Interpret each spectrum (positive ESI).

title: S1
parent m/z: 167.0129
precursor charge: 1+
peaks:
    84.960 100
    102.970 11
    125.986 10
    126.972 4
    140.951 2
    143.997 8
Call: Likely inorganic or metal-containing ion. (p = 0.80). Retention 3.0 min.

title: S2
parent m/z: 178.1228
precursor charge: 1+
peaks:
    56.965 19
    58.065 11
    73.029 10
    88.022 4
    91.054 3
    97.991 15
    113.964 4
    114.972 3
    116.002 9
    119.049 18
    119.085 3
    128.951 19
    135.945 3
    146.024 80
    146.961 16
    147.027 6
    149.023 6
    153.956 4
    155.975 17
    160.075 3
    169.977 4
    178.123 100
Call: Best ion formula, uncertain: C11H16NO+. A better scan would help confirm this. Some main peaks are unassigned, so the spectrum may be mixed. Retention 3.0 min.

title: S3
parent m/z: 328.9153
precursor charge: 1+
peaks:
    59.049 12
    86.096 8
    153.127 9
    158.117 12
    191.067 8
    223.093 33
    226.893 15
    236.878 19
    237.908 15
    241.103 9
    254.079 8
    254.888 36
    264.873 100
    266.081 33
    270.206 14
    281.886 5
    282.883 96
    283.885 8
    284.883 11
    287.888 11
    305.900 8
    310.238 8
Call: Likely inorganic or metal-containing ion. (p = 0.80). Retention 3.0 min.

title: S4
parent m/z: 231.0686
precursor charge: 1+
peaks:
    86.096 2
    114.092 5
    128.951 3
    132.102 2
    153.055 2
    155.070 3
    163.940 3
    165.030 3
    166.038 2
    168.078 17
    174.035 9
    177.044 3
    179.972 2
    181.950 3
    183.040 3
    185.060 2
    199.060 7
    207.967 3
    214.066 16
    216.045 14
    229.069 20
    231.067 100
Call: Low-mass fragments fit 155.070 C8H11O3+, 153.055 C8H9O3+. No formula scored well. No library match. Retention 3.1 min.

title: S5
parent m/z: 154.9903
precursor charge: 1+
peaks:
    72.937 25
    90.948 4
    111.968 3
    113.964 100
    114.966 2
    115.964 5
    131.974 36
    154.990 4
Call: Likely inorganic or metal-containing ion. (p = 0.80). Retention 3.1 min.

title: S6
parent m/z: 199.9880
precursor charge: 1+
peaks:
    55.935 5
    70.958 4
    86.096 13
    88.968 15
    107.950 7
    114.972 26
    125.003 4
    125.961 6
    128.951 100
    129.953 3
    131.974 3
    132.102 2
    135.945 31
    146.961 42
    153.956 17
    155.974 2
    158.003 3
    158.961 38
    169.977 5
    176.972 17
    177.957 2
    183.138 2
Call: Likely inorganic or metal-containing ion. (p = 0.80). Retention 3.1 min.

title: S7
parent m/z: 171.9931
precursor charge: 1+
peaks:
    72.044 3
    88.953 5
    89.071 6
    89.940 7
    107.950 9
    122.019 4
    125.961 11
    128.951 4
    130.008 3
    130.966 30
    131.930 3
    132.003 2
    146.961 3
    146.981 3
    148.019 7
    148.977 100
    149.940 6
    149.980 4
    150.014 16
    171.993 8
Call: Likely inorganic or metal-containing ion. (p = 0.80). Retention 3.1 min.

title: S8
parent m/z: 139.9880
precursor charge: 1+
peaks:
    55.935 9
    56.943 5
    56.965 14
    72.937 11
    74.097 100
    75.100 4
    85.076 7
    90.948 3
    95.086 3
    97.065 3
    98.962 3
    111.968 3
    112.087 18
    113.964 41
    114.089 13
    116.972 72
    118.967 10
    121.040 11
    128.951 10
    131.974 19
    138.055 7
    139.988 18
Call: Likely inorganic or metal-containing ion. (p = 0.80). Retention 3.1 min.

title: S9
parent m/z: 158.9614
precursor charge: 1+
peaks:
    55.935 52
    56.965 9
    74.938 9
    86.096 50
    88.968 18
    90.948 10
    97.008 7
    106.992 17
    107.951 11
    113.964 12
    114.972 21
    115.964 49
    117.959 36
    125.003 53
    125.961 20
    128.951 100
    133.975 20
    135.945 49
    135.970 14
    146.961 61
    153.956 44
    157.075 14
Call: Likely inorganic or metal-containing ion. (p = 0.80). Retention 3.1 min.

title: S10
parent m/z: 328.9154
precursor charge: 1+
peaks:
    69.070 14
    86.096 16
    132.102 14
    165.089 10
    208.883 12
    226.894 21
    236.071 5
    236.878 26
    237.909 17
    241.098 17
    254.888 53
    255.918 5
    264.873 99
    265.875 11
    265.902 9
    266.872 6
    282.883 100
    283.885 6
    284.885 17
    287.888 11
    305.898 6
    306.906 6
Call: Likely inorganic or metal-containing ion. (p = 0.80). Retention 3.2 min.

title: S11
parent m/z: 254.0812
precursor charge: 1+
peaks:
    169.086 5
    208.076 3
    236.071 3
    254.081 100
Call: Ion C15H12NO3+, likely [M+H]+ of C15H11NO3; structure open. (p = 0.77). Retention 3.3 min.
Assigned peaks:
  208.076 C14H10NO+ loss of CH2O2
  236.071 C15H10NO2+ loss of H2O
  254.081 C15H12NO3+ precursor
Possible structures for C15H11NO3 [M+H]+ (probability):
  Cridanimod, O=C(O)Cn1c2ccccc2c(=O)c2ccccc21, p=0.34
  4b,9b-dihydroxy-5H-indeno[1,2-b]indol-10-one, O=C1c2ccccc2C2(O)Nc3ccccc3C12O, p=0.04
  not listed, p=0.62

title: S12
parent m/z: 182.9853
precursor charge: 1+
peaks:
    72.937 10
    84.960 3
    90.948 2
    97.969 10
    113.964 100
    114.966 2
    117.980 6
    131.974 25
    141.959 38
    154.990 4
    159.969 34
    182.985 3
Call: Likely inorganic or metal-containing ion. (p = 0.80). Retention 3.3 min.

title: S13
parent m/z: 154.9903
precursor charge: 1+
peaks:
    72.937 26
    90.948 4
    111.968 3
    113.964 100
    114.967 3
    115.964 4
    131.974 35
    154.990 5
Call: Likely inorganic or metal-containing ion. (p = 0.80). Retention 3.3 min.

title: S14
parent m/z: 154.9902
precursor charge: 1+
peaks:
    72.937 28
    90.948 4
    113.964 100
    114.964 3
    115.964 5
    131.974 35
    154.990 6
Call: Likely inorganic or metal-containing ion. (p = 0.80). Retention 3.8 min.

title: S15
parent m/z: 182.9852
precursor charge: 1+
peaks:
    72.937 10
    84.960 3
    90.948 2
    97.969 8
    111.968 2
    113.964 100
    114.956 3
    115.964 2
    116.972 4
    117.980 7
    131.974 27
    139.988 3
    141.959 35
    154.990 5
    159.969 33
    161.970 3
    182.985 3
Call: Likely inorganic or metal-containing ion. (p = 0.80). Retention 3.8 min.

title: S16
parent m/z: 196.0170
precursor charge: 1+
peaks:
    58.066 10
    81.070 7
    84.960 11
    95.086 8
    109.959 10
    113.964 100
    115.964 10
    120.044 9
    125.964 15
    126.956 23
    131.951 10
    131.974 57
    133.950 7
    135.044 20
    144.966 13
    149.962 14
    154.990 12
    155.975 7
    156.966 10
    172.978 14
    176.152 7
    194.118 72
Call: Likely inorganic or metal-containing ion. (p = 0.80). Retention 3.9 min.

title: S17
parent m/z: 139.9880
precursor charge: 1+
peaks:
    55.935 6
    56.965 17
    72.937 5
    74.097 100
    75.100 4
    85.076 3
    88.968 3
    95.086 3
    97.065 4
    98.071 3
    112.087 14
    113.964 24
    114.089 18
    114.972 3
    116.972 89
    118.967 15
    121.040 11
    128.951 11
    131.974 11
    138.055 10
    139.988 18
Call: Likely inorganic or metal-containing ion. (p = 0.80). Retention 4.0 min.

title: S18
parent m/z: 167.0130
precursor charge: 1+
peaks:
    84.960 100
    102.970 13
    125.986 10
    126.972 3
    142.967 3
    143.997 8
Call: Likely inorganic or metal-containing ion. (p = 0.80). Retention 4.0 min.

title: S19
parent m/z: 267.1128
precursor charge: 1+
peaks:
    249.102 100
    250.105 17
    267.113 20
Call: Ion C16H15N2O2+, likely [M+H]+ of C16H14N2O2; structure open. (p = 0.85). Retention 4.0 min.
Assigned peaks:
  249.102 C16H13N2O+ loss of H2O
  267.113 C16H15N2O2+ precursor

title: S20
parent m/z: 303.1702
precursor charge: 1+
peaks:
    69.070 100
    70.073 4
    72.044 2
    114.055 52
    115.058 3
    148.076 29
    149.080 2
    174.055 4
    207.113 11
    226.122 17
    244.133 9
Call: [M+H]+ of C17H22N2O3; a weak lead is Brocaeloid B, C=CC(C)(C)C(=O)Nc1ccccc1C(=O)CCNC(C)=O or something close to it. Class: Organooxygen compounds. (p = 0.50). Retention 4.0 min.
Assigned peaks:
  69.070 C5H9+
  114.055 C5H8NO2+ loss of C12H15NO
  148.076 C9H10NO+ loss of C8H13NO2
  174.055 C10H8NO2+ loss of C7H15NO
  207.113 C11H15N2O2+ loss of C6H8O
  226.122 C15H16NO+ loss of C2H7NO2
  244.133 C15H18NO2+ loss of C2H5NO
Possible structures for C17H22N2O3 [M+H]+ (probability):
  Brocaeloid B, C=CC(C)(C)C(=O)Nc1ccccc1C(=O)CCNC(C)=O, p=0.40
  CC(=O)NCCC(=O)c1ccccc1NC(=O)C1CCCC1 (in silico), p=0.03
  not listed, p=0.57

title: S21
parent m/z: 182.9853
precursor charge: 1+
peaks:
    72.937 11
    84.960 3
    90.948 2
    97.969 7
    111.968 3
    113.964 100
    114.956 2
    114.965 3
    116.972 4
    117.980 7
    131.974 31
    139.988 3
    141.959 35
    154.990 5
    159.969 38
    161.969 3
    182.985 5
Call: Likely inorganic or metal-containing ion. (p = 0.80). Retention 4.0 min.

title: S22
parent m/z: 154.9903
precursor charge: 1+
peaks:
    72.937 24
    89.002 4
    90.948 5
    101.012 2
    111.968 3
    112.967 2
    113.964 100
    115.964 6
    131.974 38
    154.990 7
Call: Likely inorganic or metal-containing ion. (p = 0.80). Retention 4.1 min.

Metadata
The study covers: Alternaria sp. CIGOM4, Penicillium echinulatum CONTIG4, Biatriospora sp. CIGOM2, Penicillium sp. CIGOM10
Mass spectrometer: Q Exactive Plus
Material: rice culture organic extract
Project: CIGOM SELECTED 15 g 20210726 MASSIVE
